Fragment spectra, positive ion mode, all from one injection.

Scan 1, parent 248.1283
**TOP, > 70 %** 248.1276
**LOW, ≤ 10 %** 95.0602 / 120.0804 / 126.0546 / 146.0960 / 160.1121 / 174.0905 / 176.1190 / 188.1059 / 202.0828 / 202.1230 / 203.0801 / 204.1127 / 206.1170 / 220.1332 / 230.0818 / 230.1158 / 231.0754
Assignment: Tentative composition C14H18NO3+. Retention 1.4 min.
Peak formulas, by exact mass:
m/z 120.0804 C8H10N+
m/z 126.0546 C6H8NO2+
m/z 146.0960 C10H12N+
m/z 160.1121 C11H14N+ loss of C3H4O3
m/z 174.0905 C11H12NO+ loss of C3H6O2
m/z 176.1190 C12H16O+•
m/z 188.1059 C12H14NO+ loss of C2H4O2
m/z 202.1230 C13H16NO+ loss of CH2O2
m/z 206.1170 C12H16NO2+ loss of C2H2O
m/z 220.1332 C13H18NO2+ loss of CO
m/z 248.1276 precursor

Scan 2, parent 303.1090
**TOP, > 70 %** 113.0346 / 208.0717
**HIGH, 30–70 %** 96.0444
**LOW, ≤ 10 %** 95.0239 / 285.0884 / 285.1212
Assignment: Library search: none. Candidate ion formulas, none certain: C14H15N4O4+ 0.90. If right, neutral C14H14N4O4, [M+H]+. Under C14H15N4O4+: peaks explained: 208.0717 C9H10N3O3+, 113.0346 C4H5N2O2+, 96.0444 C5H6NO+, 95.0239 C4H3N2O+. Retention 1.7 min.

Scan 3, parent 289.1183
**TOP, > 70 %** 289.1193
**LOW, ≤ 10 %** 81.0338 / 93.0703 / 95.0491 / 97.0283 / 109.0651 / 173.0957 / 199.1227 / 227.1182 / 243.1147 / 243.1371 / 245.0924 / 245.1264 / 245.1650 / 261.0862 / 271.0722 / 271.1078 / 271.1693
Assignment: Likely formula C15H16N2O4 ([M+H]+, ion C15H17N2O4+). A better scan would help confirm this. Retention 1.4 min.
Peak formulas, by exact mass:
m/z 81.0338 C5H5O+
m/z 93.0703 C7H9+
m/z 95.0491 C6H7O+
m/z 97.0283 C5H5O2+
m/z 109.0651 C7H9O+
m/z 173.0957 C12H13O+
m/z 199.1227 C13H15N2+ loss of C2H2O4
m/z 227.1182 C14H15N2O+ loss of CH2O3
m/z 245.0924 C13H13N2O3+ loss of C2H4O
m/z 261.0862 C13H13N2O4+ loss of C2H4
m/z 271.1078 C15H15N2O3+ loss of H2O
m/z 289.1193 precursor
Structure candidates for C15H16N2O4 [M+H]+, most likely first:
33% Apaziquone, Cn1c(C=CCO)c(CO)c2c1C(=O)C=C(N1CC1)C2=O
3% C=C1C2=C(C(=O)C(C)=C(OC)C2=O)N2CC3C(N3C)C12O
64% other

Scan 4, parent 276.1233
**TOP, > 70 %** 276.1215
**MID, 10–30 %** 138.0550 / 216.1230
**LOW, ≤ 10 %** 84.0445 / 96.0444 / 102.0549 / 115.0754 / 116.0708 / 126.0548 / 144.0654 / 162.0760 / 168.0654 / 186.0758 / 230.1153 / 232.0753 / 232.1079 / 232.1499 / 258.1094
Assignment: The ion is C15H18NO4+. Retention 1.3 min.
Peak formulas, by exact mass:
m/z 84.0445 C4H6NO+
m/z 96.0444 C5H6NO+
m/z 102.0549 C4H8NO2+
m/z 115.0754 C6H11O2+
m/z 116.0708 C5H10NO2+
m/z 126.0548 C6H8NO2+
m/z 138.0550 C7H8NO2+
m/z 144.0654 C6H10NO3+
m/z 162.0760 C6H12NO4+
m/z 168.0654 C8H10NO3+
m/z 186.0758 C8H12NO4+ loss of C7H6
m/z 276.1215 precursor

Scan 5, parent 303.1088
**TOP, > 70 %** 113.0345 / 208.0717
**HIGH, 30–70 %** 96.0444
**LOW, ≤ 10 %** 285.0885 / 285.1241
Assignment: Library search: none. Candidate ion formulas, none certain: C14H15N4O4+ 0.87. If right, neutral C14H14N4O4, [M+H]+. Under C14H15N4O4+: assigned ions: 208.0717 C9H10N3O3+, 113.0345 C4H5N2O2+, 96.0444 C5H6NO+. Retention 1.6 min.

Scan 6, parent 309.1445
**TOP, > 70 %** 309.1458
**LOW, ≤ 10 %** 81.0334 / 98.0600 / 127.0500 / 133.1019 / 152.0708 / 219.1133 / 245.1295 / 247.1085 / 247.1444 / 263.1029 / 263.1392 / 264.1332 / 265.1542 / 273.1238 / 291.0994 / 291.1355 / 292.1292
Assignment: Tentative composition C15H21N2O5+. Retention 1.4 min.
Peak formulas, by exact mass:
m/z 81.0334 C5H5O+
m/z 98.0600 C5H8NO+
m/z 127.0500 C5H7N2O2+
m/z 133.1019 C10H13+
m/z 152.0708 C8H10NO2+
m/z 219.1133 C12H15N2O2+ loss of C3H6O3
m/z 247.1085 C13H15N2O3+ loss of C2H6O2
m/z 247.1444 C14H19N2O2+ loss of CH2O3
m/z 263.1029 C13H15N2O4+ loss of C2H6O
m/z 263.1392 C14H19N2O3+ loss of CH2O2
m/z 265.1542 C14H21N2O3+ loss of CO2
m/z 273.1238 C15H17N2O3+ loss of 2 H2O
m/z 309.1458 precursor

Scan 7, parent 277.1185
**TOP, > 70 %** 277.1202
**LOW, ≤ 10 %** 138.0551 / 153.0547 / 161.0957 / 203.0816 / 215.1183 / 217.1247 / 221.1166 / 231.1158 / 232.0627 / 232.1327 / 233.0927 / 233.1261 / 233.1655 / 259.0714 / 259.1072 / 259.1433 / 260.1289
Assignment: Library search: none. No formula scored well. Mass differences fit H2O to 259.1072. Fragments with one fitting formula: 161.0957 C11H13O+, 153.0547 C8H9O3+, 138.0551 C7H8NO2+. Retention 1.6 min.

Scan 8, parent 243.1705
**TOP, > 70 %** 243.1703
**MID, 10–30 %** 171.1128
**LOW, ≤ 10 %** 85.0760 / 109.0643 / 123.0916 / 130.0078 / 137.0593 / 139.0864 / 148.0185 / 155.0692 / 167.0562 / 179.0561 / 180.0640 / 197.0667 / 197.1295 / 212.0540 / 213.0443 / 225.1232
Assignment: The ion is C12H23N2O3+. A better scan would help confirm this. Retention 1.2 min.

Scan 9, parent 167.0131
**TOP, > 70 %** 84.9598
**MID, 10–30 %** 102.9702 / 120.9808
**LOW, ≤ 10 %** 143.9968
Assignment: Likely inorganic or metal-containing ion. Retention 0.7 min.

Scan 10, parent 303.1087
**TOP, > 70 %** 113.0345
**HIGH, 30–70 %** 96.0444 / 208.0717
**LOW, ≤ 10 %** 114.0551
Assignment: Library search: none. Candidate ion formulas, none certain: C14H15N4O4+ 0.71. If right, neutral C14H14N4O4, [M+H]+. Under C14H15N4O4+: fragments: 208.0717 C9H10N3O3+, 114.0551 C5H8NO2+, 113.0345 C4H5N2O2+, 96.0444 C5H6NO+. Retention 1.5 min.

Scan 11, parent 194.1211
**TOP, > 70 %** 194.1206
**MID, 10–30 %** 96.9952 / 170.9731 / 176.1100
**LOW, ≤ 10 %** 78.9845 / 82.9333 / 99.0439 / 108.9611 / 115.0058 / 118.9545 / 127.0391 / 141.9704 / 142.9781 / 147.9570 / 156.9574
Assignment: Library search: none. No formula scored well. Mass differences fit H2O to 176.1100. Retention 0.8 min.

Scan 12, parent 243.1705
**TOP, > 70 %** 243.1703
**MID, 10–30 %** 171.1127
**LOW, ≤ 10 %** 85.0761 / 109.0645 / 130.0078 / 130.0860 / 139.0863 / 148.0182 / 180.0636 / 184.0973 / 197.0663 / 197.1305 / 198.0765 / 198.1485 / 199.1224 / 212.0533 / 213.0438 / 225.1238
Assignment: The ion is C12H23N2O3+. A better scan would help confirm this. Retention 1.3 min.
Peak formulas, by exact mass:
m/z 85.0761 C4H9N2+
m/z 109.0645 C7H9O+
m/z 130.0860 C6H12NO2+
m/z 139.0863 C7H11N2O+
m/z 171.1127 C8H15N2O2+ loss of C4H8O
m/z 184.0973 C9H14NO3+ loss of C3H9N
m/z 198.1485 C11H20NO2+ loss of CH3NO
m/z 243.1703 precursor

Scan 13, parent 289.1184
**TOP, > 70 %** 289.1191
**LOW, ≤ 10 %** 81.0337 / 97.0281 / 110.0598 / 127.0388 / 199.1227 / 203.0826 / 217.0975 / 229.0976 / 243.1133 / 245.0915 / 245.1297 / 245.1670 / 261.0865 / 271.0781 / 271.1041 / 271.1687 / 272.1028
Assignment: Likely formula C15H16N2O4 ([M+H]+, ion C15H17N2O4+). A better scan would help confirm this. Retention 1.5 min.
Peak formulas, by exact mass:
m/z 81.0337 C5H5O+
m/z 97.0281 C5H5O2+
m/z 110.0598 C6H8NO+
m/z 127.0388 C6H7O3+
m/z 199.1227 C13H15N2+ loss of C2H2O4
m/z 217.0975 C12H13N2O2+ loss of C3H4O2
m/z 229.0976 C13H13N2O2+ loss of C2H4O2
m/z 243.1133 C14H15N2O2+ loss of CH2O2
m/z 245.0915 C13H13N2O3+ loss of C2H4O
m/z 261.0865 C13H13N2O4+ loss of C2H4
m/z 289.1191 precursor
Structure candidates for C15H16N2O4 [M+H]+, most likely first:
20% Apaziquone, Cn1c(C=CCO)c(CO)c2c1C(=O)C=C(N1CC1)C2=O
80% other

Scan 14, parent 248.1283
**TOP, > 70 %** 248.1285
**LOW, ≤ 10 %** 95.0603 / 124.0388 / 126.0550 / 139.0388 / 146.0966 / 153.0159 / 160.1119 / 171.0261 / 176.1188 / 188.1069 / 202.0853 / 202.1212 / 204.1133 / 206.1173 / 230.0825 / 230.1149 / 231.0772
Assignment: Tentative composition C14H18NO3+. Retention 1.1 min.
Peak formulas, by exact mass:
m/z 124.0388 C6H6NO2+
m/z 126.0550 C6H8NO2+
m/z 139.0388 C7H7O3+
m/z 146.0966 C10H12N+
m/z 160.1119 C11H14N+ loss of C3H4O3
m/z 176.1188 C12H16O+•
m/z 188.1069 C12H14NO+ loss of C2H4O2
m/z 202.0853 C12H12NO2+ loss of C2H6O
m/z 206.1173 C12H16NO2+ loss of C2H2O
m/z 248.1285 precursor

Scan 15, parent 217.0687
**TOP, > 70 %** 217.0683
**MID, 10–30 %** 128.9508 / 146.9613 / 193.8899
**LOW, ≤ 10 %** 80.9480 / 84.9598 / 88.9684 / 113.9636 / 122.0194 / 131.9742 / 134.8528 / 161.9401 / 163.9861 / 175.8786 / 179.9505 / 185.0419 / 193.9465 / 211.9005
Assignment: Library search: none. No formula scored well. Mass differences fit CH4O to 185.0419. Retention 0.8 min.

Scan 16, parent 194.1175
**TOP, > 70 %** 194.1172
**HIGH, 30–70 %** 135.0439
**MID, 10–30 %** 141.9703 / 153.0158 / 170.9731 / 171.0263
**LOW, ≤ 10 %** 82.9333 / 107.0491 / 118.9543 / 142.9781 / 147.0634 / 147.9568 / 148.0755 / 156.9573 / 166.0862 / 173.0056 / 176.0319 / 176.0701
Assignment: The ion is C11H16NO2+. A better scan would help confirm this. Retention 1.1 min.

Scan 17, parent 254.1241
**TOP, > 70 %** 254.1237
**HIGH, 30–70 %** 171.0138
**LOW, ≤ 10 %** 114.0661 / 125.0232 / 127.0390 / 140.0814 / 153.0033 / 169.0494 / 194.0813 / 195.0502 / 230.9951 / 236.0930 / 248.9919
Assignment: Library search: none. No formula scored well. Mass differences fit C3H9N to 195.0502. Fragments with one fitting formula: 140.0814 C6H10N3O+, 114.0661 C4H8N3O+. Retention 0.9 min.

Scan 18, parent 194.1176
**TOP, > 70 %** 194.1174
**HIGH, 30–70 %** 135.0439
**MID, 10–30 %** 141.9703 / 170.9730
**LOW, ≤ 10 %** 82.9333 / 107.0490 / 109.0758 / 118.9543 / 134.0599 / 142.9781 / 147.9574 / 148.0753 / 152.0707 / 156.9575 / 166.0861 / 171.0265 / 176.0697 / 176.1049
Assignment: The ion is C11H16NO2+. A better scan would help confirm this. Retention 1.3 min.

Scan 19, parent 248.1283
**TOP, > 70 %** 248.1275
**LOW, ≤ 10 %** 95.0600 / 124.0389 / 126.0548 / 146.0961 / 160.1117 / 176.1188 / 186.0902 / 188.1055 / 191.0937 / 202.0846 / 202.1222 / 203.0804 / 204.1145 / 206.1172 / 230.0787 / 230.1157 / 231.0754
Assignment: Tentative composition C14H18NO3+. Retention 1.2 min.
Peak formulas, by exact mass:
m/z 124.0389 C6H6NO2+
m/z 126.0548 C6H8NO2+
m/z 146.0961 C10H12N+
m/z 160.1117 C11H14N+ loss of C3H4O3
m/z 176.1188 C12H16O+•
m/z 191.0937 C11H13NO2+•
m/z 202.1222 C13H16NO+ loss of CH2O2
m/z 204.1145 C13H16O2+•
m/z 206.1172 C12H16NO2+ loss of C2H2O
m/z 248.1275 precursor

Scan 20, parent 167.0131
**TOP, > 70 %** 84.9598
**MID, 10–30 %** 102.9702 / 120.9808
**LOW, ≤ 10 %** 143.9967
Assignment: Likely inorganic or metal-containing ion. Retention 0.8 min.

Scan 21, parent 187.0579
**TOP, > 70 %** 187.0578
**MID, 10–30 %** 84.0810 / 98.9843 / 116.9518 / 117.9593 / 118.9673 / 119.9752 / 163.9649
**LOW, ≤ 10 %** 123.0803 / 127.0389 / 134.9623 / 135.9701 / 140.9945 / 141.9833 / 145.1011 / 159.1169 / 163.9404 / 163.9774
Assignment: Likely inorganic or metal-containing ion. Retention 0.8 min.

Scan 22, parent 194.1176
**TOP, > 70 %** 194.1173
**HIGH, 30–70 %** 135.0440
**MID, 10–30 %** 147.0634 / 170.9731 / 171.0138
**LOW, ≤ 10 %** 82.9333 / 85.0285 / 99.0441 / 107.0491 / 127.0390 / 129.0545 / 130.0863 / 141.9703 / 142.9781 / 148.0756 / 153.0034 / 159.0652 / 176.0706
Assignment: Likely formula C11H15NO2 ([M+H]+, ion C11H16NO2+). Retention 1.0 min.

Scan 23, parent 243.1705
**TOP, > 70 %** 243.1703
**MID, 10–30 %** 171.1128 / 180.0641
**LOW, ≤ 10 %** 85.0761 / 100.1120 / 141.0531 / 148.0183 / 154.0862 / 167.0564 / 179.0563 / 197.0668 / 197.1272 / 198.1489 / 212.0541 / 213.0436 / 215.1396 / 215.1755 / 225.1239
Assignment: The ion is C12H23N2O3+. A better scan would help confirm this. Retention 1.5 min.

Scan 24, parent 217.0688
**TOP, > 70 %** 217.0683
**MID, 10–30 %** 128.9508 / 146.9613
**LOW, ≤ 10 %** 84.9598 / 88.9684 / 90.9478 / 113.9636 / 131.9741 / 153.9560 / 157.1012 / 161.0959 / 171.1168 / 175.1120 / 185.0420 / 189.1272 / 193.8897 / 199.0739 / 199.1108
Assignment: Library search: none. No formula scored well. Mass differences fit CH4O to 185.0420. Fragments with one fitting formula: 157.1012 C12H13+. Retention 0.8 min.

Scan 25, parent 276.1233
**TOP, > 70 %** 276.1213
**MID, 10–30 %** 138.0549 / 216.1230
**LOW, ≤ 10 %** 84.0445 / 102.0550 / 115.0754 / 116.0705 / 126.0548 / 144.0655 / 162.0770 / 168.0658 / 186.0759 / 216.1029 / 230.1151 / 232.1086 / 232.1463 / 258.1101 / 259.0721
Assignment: The ion is C15H18NO4+. Retention 1.4 min.
Peak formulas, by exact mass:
m/z 84.0445 C4H6NO+
m/z 102.0550 C4H8NO2+
m/z 115.0754 C6H11O2+
m/z 116.0705 C5H10NO2+
m/z 126.0548 C6H8NO2+
m/z 138.0549 C7H8NO2+
m/z 144.0655 C6H10NO3+
m/z 162.0770 C6H12NO4+
m/z 168.0658 C8H10NO3+
m/z 186.0759 C8H12NO4+ loss of C7H6
m/z 276.1213 precursor

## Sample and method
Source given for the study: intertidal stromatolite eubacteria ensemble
MS platform: Q Exactive
Method: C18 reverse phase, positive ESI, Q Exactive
Material: pool water (dissolved organic matter)
Setting: stromatolite barrage pool
Site: S1
Title: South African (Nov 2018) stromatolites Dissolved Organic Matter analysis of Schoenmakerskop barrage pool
